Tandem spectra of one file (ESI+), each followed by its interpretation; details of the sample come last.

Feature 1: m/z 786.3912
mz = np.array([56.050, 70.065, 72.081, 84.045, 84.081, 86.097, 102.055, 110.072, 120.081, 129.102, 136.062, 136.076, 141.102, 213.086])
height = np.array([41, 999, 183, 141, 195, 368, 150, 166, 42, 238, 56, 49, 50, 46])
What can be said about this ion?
By mass alone: 129.102 C6H13N2O+, 110.072 C5H8N3+, 102.055 C4H8NO2+, 86.097 C5H12N+, 84.081 C5H10N+, 84.045 C4H6NO+, 72.081 C4H10N+, 70.065 C4H8N+. Often a marker: 110.072 (histidine immonium), 86.097 (leucine or isoleucine immonium), 84.081 (lysine or pipecolate immonium); isomers are possible. Retention 3.0 min.

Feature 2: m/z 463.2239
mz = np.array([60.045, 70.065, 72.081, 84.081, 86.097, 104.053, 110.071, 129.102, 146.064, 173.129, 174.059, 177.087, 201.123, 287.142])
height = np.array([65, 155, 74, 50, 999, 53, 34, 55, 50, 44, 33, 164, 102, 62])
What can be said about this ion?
By mass alone: 129.102 C6H13N2O+, 86.097 C5H12N+, 84.081 C5H10N+, 72.081 C4H10N+, 70.065 C4H8N+, 60.045 C2H6NO+. Often a marker: 86.097 (leucine or isoleucine immonium), 70.065 (proline immonium); isomers are possible. Retention 3.0 min.

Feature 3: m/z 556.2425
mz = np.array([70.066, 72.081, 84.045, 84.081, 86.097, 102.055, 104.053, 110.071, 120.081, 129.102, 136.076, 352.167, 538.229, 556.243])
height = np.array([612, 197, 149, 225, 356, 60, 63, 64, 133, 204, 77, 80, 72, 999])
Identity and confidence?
Candidate ion formulas, none certain: C30H35N3NaO6+ (92% of fragment height). By mass alone: 136.076 C8H10NO+, 129.102 C6H13N2O+, 120.081 C8H10N+, 86.097 C5H12N+, 84.081 C5H10N+, 84.045 C4H6NO+, 72.081 C4H10N+, 70.066 C4H8N+. Often a marker: 120.081 (phenylalanine immonium), 86.097 (leucine or isoleucine immonium), 84.081 (lysine or pipecolate immonium); isomers are possible. Retention 3.1 min.

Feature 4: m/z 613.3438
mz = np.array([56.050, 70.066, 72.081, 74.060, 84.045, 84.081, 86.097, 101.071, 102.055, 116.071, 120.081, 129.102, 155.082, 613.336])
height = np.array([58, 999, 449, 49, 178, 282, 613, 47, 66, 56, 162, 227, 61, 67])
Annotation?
By mass alone: 129.102 C6H13N2O+, 120.081 C8H10N+, 102.055 C4H8NO2+, 86.097 C5H12N+, 84.081 C5H10N+, 84.045 C4H6NO+, 72.081 C4H10N+, 70.066 C4H8N+. Often a marker: 120.081 (phenylalanine immonium), 86.097 (leucine or isoleucine immonium), 84.081 (lysine or pipecolate immonium); isomers are possible. Retention 3.1 min.

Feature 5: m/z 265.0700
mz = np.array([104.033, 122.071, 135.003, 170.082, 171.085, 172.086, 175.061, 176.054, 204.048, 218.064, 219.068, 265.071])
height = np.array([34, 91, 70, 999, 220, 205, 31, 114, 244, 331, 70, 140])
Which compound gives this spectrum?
The ion is C12H10N4NaO2+. This ion alone may not settle the call. Retention 3.2 min.

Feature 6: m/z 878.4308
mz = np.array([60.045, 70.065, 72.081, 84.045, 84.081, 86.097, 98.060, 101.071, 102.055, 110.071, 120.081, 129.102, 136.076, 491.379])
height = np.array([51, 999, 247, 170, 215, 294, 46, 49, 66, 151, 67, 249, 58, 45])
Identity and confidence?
By mass alone: 129.102 C6H13N2O+, 120.081 C8H10N+, 110.071 C5H8N3+, 86.097 C5H12N+, 84.081 C5H10N+, 84.045 C4H6NO+, 72.081 C4H10N+, 70.065 C4H8N+. Often a marker: 110.071 (histidine immonium), 86.097 (leucine or isoleucine immonium), 84.081 (lysine or pipecolate immonium); isomers are possible. Retention 3.2 min.

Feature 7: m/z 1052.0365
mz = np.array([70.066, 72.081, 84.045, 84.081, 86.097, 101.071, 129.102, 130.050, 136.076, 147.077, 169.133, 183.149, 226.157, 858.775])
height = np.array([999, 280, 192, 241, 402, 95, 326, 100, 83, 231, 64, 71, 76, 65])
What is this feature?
By mass alone: 147.077 C5H11N2O3+, 130.050 C5H8NO3+, 129.102 C6H13N2O+, 86.097 C5H12N+, 84.081 C5H10N+, 84.045 C4H6NO+, 72.081 C4H10N+, 70.066 C4H8N+. Often a marker: 86.097 (leucine or isoleucine immonium), 84.081 (lysine or pipecolate immonium), 84.045 (glutamate or glutamine fragment); isomers are possible. Retention 3.2 min.

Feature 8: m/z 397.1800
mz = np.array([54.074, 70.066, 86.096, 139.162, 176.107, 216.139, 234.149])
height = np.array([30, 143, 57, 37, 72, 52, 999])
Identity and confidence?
Ion formula probably C19H29N2O5S+. Likely class: Carboxylic acids and derivatives. Retention 3.3 min.

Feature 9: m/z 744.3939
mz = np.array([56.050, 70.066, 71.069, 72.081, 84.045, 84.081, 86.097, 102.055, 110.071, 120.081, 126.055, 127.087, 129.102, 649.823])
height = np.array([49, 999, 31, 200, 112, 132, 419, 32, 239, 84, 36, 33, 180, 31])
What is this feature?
By mass alone: 129.102 C6H13N2O+, 120.081 C8H10N+, 110.071 C5H8N3+, 86.097 C5H12N+, 84.081 C5H10N+, 84.045 C4H6NO+, 72.081 C4H10N+, 70.066 C4H8N+. Often a marker: 110.071 (histidine immonium), 86.097 (leucine or isoleucine immonium), 70.066 (proline immonium); isomers are possible. Retention 3.4 min.

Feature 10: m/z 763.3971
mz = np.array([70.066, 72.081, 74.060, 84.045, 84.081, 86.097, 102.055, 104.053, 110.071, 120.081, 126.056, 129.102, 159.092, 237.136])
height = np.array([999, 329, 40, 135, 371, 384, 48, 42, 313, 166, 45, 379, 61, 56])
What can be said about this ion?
By mass alone: 129.102 C6H13N2O+, 120.081 C8H10N+, 110.071 C5H8N3+, 86.097 C5H12N+, 84.081 C5H10N+, 84.045 C4H6NO+, 72.081 C4H10N+, 70.066 C4H8N+. Often a marker: 120.081 (phenylalanine immonium), 110.071 (histidine immonium), 86.097 (leucine or isoleucine immonium); isomers are possible. Retention 3.4 min.

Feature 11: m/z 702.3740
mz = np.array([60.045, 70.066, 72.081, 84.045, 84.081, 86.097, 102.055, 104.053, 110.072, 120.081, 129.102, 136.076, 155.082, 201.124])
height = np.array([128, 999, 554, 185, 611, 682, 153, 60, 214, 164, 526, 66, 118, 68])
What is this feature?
By mass alone: 129.102 C6H13N2O+, 120.081 C8H10N+, 110.072 C5H8N3+, 86.097 C5H12N+, 84.081 C5H10N+, 84.045 C4H6NO+, 72.081 C4H10N+, 70.066 C4H8N+. Often a marker: 120.081 (phenylalanine immonium), 110.072 (histidine immonium), 86.097 (leucine or isoleucine immonium); isomers are possible. Retention 3.4 min.

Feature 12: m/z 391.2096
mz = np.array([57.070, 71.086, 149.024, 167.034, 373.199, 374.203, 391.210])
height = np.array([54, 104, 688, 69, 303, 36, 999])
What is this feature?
Ion C20H32NaO6+, likely [M+Na]+ of C20H32O6; structure open. Retention 3.6 min.

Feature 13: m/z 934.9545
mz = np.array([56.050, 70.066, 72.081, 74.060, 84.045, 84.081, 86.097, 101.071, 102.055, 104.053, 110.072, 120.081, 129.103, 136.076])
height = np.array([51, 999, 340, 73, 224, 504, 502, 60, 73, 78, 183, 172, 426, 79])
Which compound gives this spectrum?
By mass alone: 129.103 C6H13N2O+, 120.081 C8H10N+, 110.072 C5H8N3+, 86.097 C5H12N+, 84.081 C5H10N+, 84.045 C4H6NO+, 72.081 C4H10N+, 70.066 C4H8N+. Often a marker: 120.081 (phenylalanine immonium), 110.072 (histidine immonium), 86.097 (leucine or isoleucine immonium); isomers are possible. Retention 3.7 min.

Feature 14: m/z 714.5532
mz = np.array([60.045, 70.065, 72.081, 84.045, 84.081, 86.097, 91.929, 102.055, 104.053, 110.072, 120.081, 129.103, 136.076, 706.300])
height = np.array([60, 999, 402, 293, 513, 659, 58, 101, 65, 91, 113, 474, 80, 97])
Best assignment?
By mass alone: 129.103 C6H13N2O+, 120.081 C8H10N+, 102.055 C4H8NO2+, 86.097 C5H12N+, 84.081 C5H10N+, 84.045 C4H6NO+, 72.081 C4H10N+, 70.065 C4H8N+. Often a marker: 86.097 (leucine or isoleucine immonium), 84.081 (lysine or pipecolate immonium), 84.045 (glutamate or glutamine fragment); isomers are possible. Retention 3.7 min.

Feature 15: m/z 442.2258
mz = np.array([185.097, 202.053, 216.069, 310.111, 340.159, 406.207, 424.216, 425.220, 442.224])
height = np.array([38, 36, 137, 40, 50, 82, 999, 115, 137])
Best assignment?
Candidate ion formulas, none certain: C22H36NO6S+ (72% of fragment height). Top candidate: [M+H]+ of C22H35NO6S. Neutral losses: H2O to 424.216. Retention 3.8 min.

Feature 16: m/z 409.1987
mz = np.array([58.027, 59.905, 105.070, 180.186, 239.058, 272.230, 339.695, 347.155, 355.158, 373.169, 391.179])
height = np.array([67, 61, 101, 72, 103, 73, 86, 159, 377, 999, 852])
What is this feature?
The ion is C20H34KO6+. This ion alone may not settle the call. Much of the strong signal is not assigned to this ion. Retention 3.9 min.

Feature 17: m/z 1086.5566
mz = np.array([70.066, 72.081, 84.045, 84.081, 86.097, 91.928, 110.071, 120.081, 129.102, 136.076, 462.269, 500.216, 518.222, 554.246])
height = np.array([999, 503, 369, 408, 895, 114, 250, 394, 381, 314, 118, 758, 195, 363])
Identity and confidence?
By mass alone: 136.076 C8H10NO+, 129.102 C6H13N2O+, 120.081 C8H10N+, 86.097 C5H12N+, 84.081 C5H10N+, 84.045 C4H6NO+, 72.081 C4H10N+, 70.066 C4H8N+. Often a marker: 136.076 (tyrosine immonium), 120.081 (phenylalanine immonium), 86.097 (leucine or isoleucine immonium); isomers are possible. Retention 4.2 min.

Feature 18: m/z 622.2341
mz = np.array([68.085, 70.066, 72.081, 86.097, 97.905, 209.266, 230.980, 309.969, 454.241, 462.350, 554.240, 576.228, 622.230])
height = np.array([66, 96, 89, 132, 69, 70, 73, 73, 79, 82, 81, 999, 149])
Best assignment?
Neutral losses: CH2O2 to 576.228. By mass alone: 86.097 C5H12N+, 72.081 C4H10N+, 70.066 C4H8N+. Retention 4.2 min.

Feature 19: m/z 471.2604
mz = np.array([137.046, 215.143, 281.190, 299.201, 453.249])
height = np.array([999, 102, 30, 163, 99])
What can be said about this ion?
Fragments: 299.201 C20H27O2+, 137.046 C5H5N4O+. Ion formula probably C25H35N4O5+. Likely class: Fatty Acyls. Retention 4.2 min.

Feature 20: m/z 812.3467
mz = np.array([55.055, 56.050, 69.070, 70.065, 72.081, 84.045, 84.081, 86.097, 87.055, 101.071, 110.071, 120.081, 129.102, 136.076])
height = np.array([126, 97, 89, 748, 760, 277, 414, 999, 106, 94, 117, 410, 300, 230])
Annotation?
By mass alone: 136.076 C8H10NO+, 129.102 C6H13N2O+, 120.081 C8H10N+, 86.097 C5H12N+, 84.081 C5H10N+, 84.045 C4H6NO+, 72.081 C4H10N+, 70.065 C4H8N+. Often a marker: 136.076 (tyrosine immonium), 120.081 (phenylalanine immonium), 86.097 (leucine or isoleucine immonium); isomers are possible. Retention 4.6 min.

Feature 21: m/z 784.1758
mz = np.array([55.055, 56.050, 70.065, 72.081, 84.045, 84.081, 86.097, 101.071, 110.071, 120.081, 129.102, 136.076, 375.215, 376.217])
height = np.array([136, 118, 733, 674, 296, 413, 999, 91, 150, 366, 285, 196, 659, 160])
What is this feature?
By mass alone: 136.076 C8H10NO+, 129.102 C6H13N2O+, 120.081 C8H10N+, 86.097 C5H12N+, 84.081 C5H10N+, 84.045 C4H6NO+, 72.081 C4H10N+, 70.065 C4H8N+. Often a marker: 136.076 (tyrosine immonium), 120.081 (phenylalanine immonium), 86.097 (leucine or isoleucine immonium); isomers are possible. Retention 4.7 min.

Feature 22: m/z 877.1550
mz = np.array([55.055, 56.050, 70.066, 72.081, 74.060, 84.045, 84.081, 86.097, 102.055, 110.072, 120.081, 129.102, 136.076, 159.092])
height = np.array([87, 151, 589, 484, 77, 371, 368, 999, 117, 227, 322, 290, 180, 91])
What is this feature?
By mass alone: 129.102 C6H13N2O+, 120.081 C8H10N+, 110.072 C5H8N3+, 86.097 C5H12N+, 84.081 C5H10N+, 84.045 C4H6NO+, 72.081 C4H10N+, 70.066 C4H8N+. Often a marker: 120.081 (phenylalanine immonium), 110.072 (histidine immonium), 86.097 (leucine or isoleucine immonium); isomers are possible. Retention 4.9 min.

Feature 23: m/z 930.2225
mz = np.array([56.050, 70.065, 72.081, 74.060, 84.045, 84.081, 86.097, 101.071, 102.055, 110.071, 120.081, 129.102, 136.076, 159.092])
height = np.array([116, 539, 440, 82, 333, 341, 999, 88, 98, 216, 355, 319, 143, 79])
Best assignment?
By mass alone: 129.102 C6H13N2O+, 120.081 C8H10N+, 110.071 C5H8N3+, 86.097 C5H12N+, 84.081 C5H10N+, 84.045 C4H6NO+, 72.081 C4H10N+, 70.065 C4H8N+. Often a marker: 120.081 (phenylalanine immonium), 110.071 (histidine immonium), 86.097 (leucine or isoleucine immonium); isomers are possible. Retention 4.9 min.

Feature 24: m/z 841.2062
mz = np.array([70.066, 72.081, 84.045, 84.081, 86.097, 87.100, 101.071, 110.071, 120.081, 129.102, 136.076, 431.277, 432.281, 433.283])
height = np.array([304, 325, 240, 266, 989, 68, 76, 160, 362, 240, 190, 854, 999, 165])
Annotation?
By mass alone: 136.076 C8H10NO+, 129.102 C6H13N2O+, 120.081 C8H10N+, 86.097 C5H12N+, 84.081 C5H10N+, 84.045 C4H6NO+, 72.081 C4H10N+, 70.066 C4H8N+. Often a marker: 136.076 (tyrosine immonium), 120.081 (phenylalanine immonium), 86.097 (leucine or isoleucine immonium); isomers are possible. Retention 4.9 min.

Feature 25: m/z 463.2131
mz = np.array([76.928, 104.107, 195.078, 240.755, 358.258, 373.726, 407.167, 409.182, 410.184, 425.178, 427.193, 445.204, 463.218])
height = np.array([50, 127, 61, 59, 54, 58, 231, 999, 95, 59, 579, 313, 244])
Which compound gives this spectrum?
Candidate ion formulas, none certain: C16H35N2O13+ (70% of fragment height). Top candidate: [M+H]+ of C16H34N2O13. Neutral losses: 2 H2O to 427.193, 3 H2O to 409.182. By mass alone: 104.107 C5H14NO+. Retention 5.0 min.

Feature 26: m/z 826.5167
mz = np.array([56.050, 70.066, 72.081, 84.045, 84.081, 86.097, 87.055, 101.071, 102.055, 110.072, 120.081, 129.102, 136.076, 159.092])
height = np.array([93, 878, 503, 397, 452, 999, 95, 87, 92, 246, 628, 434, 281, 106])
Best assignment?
By mass alone: 136.076 C8H10NO+, 129.102 C6H13N2O+, 120.081 C8H10N+, 86.097 C5H12N+, 84.081 C5H10N+, 84.045 C4H6NO+, 72.081 C4H10N+, 70.066 C4H8N+. Often a marker: 136.076 (tyrosine immonium), 120.081 (phenylalanine immonium), 86.097 (leucine or isoleucine immonium); isomers are possible. Retention 5.1 min.

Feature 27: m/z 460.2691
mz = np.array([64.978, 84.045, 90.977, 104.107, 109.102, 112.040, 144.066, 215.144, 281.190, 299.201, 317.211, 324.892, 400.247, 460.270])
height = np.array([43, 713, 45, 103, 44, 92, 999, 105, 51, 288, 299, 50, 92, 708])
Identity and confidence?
Ion formula probably C26H38NO6+. Retention 5.2 min.

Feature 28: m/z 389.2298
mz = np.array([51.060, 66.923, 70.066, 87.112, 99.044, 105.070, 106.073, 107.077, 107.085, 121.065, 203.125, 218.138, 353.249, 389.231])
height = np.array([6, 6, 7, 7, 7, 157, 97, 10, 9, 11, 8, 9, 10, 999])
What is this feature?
Ion C21H34NaO5+, likely [M+Na]+ of C21H34O5; structure open. A better scan would help confirm this. Retention 5.2 min.
Possible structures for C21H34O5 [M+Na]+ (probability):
CC12CCC(O)CC1CCC1C2C(O)CC2(C)C1CCC2(O)C(=O)CO 0.31
none of these 0.69

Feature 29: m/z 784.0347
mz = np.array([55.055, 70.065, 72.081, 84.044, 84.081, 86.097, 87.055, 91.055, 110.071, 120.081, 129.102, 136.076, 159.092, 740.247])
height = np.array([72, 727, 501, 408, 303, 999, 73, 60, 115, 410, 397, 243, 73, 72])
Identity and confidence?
By mass alone: 136.076 C8H10NO+, 129.102 C6H13N2O+, 120.081 C8H10N+, 86.097 C5H12N+, 84.081 C5H10N+, 84.044 C4H6NO+, 72.081 C4H10N+, 70.065 C4H8N+. Often a marker: 136.076 (tyrosine immonium), 120.081 (phenylalanine immonium), 86.097 (leucine or isoleucine immonium); isomers are possible. Retention 5.2 min.
